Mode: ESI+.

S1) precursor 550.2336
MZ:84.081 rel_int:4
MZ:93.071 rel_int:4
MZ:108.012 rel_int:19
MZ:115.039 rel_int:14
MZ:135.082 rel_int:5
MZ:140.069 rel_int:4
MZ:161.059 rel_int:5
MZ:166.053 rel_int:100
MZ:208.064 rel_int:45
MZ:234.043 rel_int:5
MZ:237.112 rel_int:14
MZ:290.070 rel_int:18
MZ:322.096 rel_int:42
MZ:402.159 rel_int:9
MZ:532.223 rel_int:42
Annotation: Precursor loses H2O to 532.223. By mass alone: 115.039 C5H7O3+. Retention time: 3.6 min.

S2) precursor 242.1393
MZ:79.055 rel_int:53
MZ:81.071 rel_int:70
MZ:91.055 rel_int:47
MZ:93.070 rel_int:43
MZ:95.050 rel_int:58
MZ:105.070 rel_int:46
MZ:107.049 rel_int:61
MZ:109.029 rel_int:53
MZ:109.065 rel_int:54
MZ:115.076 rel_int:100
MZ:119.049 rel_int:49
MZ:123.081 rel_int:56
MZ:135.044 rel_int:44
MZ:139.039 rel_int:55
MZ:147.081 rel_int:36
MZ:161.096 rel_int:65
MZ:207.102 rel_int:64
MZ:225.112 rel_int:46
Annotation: Tentative composition C12H20NO4+. Confidence 0.59. Retention time: 3.7 min.

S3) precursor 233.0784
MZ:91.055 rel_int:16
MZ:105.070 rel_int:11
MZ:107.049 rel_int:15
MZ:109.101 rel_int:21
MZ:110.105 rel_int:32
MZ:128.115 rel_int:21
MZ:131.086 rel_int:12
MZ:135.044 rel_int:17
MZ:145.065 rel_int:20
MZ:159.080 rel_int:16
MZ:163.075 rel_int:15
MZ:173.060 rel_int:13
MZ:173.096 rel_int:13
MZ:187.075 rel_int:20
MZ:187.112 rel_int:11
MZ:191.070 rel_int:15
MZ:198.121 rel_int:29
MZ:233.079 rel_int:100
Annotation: Tentative composition C11H14NaO4+. This scan alone may not settle the call. Confidence 0.79. Retention time: 3.7 min.

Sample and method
Sample origin: Stachytarpheta cayennensis
MS platform: Q Exactive
Material: plant
Method: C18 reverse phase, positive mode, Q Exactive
Latitude and longitude as deposited: 21.64 N, 158.07 W
Extract: methanol-water (4:1)
Title: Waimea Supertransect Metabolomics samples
